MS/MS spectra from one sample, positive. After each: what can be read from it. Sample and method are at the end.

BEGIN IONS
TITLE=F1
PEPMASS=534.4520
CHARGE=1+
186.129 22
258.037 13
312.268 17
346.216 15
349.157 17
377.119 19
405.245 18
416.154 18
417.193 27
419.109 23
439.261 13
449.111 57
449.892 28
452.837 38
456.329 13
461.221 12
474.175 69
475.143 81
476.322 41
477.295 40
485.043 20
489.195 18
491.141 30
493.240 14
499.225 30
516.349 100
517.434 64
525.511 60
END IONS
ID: Tentative composition C33H60NO4+. A better scan would help confirm this. Retention time: 30.8 min.

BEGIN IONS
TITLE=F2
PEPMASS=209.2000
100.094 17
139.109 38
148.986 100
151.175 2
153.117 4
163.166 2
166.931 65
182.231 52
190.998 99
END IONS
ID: Likely siloxane background ion. A better scan would help confirm this. Retention time: 30.8 min.

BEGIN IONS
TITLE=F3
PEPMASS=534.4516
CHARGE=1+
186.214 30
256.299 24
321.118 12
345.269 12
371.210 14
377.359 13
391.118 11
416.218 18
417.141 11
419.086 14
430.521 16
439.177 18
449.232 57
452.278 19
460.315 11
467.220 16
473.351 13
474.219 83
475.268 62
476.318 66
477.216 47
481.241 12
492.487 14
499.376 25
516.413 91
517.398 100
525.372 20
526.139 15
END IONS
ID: Tentative composition C33H60NO4+. A better scan would help confirm this. Retention time: 31.0 min.

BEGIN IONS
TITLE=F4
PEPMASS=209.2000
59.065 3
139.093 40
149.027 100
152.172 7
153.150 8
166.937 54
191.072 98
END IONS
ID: Likely siloxane background ion. A better scan would help confirm this. Retention time: 31.0 min.

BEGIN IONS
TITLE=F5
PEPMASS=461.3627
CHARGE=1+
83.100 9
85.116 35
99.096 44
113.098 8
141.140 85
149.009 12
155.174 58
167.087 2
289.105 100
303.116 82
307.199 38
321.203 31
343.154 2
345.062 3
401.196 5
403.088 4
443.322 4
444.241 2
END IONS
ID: Tentative composition C29H49O4+. This ion alone may not settle the call. Some main peaks are unassigned, so the spectrum may be mixed. Retention time: 31.1 min.

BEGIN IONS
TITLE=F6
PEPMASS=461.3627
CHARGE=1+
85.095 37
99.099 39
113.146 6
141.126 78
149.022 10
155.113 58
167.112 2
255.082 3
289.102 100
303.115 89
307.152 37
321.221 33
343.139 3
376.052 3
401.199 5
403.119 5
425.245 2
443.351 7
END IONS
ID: Tentative composition C29H49O4+. This ion alone may not settle the call. Some main peaks are unassigned, so the spectrum may be mixed. Retention time: 31.2 min.

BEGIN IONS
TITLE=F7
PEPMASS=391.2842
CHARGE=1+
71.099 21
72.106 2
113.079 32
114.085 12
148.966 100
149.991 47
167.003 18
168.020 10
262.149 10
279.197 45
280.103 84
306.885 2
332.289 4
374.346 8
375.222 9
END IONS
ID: Tentative composition C24H39O4+. Some main peaks are unassigned, so the spectrum may be mixed. Retention time: 31.3 min.

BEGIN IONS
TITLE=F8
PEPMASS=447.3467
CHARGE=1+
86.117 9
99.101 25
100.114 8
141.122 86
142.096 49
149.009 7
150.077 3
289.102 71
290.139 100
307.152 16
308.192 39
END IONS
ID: Tentative composition C28H47O4+. A better scan would help confirm this. Some main peaks are unassigned, so the spectrum may be mixed. Retention time: 31.3 min.

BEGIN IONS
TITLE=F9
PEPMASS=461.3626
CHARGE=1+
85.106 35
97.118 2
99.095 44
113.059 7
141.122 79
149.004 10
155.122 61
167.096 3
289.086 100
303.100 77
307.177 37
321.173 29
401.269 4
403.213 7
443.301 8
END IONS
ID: Tentative composition C29H49O4+. This ion alone may not settle the call. Some main peaks are unassigned, so the spectrum may be mixed. Retention time: 31.4 min.

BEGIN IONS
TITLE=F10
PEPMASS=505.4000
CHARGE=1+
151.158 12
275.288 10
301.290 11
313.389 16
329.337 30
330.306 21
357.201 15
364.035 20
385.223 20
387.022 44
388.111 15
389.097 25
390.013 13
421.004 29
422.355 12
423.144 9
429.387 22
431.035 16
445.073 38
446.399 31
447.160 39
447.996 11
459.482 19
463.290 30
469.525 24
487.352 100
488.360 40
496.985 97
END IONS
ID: Tentative composition C30H53N2O4+. A better scan would help confirm this. Some main peaks are unassigned, so the spectrum may be mixed. Retention time: 31.6 min.

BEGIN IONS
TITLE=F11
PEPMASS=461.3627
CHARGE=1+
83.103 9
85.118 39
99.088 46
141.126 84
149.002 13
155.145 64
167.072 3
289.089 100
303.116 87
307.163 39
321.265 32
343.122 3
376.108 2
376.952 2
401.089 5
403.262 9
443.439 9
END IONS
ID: Tentative composition C29H49O4+. This ion alone may not settle the call. Some main peaks are unassigned, so the spectrum may be mixed. Retention time: 31.8 min.

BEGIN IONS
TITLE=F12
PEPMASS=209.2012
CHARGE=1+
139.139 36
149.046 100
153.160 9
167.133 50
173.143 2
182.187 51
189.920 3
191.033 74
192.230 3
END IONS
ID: Tentative composition C13H25N2+. A better scan would help confirm this. Some main peaks are unassigned, so the spectrum may be mixed. Retention time: 31.9 min.

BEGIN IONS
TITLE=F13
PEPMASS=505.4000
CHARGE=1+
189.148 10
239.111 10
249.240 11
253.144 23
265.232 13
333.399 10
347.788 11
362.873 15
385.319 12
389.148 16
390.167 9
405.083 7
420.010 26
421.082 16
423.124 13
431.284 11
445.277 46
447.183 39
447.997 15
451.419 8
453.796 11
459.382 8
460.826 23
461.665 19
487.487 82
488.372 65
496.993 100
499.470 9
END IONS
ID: Tentative composition C30H53N2O4+. Some main peaks are unassigned, so the spectrum may be mixed. Retention time: 32.0 min.

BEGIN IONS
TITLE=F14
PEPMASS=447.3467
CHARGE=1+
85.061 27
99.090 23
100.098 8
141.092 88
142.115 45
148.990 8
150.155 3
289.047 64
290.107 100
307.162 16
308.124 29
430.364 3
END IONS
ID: Tentative composition C28H47O4+. A better scan would help confirm this. Some main peaks are unassigned, so the spectrum may be mixed. Retention time: 32.0 min.

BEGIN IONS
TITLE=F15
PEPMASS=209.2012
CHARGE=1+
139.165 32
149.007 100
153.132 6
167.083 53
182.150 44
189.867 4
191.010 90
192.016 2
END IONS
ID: Tentative composition C13H25N2+. A better scan would help confirm this. Some main peaks are unassigned, so the spectrum may be mixed. Retention time: 32.1 min.

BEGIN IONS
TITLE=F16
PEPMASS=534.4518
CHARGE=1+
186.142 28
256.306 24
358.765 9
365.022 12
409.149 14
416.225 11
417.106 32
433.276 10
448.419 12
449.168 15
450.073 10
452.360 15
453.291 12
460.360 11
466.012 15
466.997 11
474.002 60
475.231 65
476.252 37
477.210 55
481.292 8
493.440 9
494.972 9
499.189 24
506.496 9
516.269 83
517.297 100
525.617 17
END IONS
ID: Tentative composition C33H60NO4+. A better scan would help confirm this. Some main peaks are unassigned, so the spectrum may be mixed. Retention time: 32.2 min.

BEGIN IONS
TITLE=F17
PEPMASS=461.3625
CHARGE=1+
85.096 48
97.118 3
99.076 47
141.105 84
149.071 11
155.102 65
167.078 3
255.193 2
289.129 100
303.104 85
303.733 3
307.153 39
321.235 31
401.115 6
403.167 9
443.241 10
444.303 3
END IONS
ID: Tentative composition C29H49O4+. This ion alone may not settle the call. Some main peaks are unassigned, so the spectrum may be mixed. Retention time: 32.3 min.

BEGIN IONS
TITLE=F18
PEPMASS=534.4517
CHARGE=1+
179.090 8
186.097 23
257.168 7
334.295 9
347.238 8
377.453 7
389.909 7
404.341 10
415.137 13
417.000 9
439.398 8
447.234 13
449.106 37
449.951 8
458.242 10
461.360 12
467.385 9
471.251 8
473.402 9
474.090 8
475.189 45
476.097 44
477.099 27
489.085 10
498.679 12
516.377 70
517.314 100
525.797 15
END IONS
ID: Tentative composition C33H60NO4+. A better scan would help confirm this. Retention time: 32.4 min.

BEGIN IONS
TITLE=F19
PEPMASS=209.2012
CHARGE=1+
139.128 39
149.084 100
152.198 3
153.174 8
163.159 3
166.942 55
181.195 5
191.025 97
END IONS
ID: Tentative composition C13H25N2+. A better scan would help confirm this. Some main peaks are unassigned, so the spectrum may be mixed. Retention time: 32.4 min.

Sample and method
Organism or sample type: Homo sapiens
Instrument: LTQ Velos ETD
Sample metadata: material: cerebrospinal fluid; clinical group: reference population, no known metabolic disease; method: LC-MS/MS lipidomics, positive mode
Data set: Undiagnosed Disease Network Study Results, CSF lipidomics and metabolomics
